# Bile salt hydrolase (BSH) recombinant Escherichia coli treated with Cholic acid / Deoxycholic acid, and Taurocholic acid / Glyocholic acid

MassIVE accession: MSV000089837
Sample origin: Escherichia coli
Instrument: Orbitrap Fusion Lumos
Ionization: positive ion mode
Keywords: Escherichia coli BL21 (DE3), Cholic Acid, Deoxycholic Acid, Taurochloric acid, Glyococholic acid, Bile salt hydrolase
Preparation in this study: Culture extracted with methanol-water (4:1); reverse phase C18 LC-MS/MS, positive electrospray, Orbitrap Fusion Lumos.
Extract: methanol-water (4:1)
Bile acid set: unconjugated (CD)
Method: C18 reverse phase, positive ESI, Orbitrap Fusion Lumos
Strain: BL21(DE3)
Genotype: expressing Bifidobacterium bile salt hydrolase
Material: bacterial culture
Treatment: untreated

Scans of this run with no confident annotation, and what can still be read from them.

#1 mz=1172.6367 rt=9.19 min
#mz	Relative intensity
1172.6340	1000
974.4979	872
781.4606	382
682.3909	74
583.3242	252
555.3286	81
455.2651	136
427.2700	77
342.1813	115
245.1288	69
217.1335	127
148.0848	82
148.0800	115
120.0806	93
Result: Small ions: 120.0806 C8H10N+.

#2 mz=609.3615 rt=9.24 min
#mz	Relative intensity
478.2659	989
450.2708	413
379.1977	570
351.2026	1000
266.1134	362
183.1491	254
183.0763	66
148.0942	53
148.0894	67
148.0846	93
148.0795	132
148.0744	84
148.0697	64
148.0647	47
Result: Fragments: 478.2659 C23H36N5O6+, 351.2026 C17H27N4O4+. Ion C29H49N6O8+, likely [M+H]+ of C29H48N6O8; structure open.

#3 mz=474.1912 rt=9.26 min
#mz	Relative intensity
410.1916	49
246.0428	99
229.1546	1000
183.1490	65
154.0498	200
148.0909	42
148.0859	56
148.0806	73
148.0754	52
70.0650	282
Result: Main product ions: 229.1546 C11H21N2O3+, 154.0498 C7H8NO3+, 70.0650 C4H8N+. Ion C20H32N3O8S+, likely [M+H]+ of C20H31N3O8S; structure open.
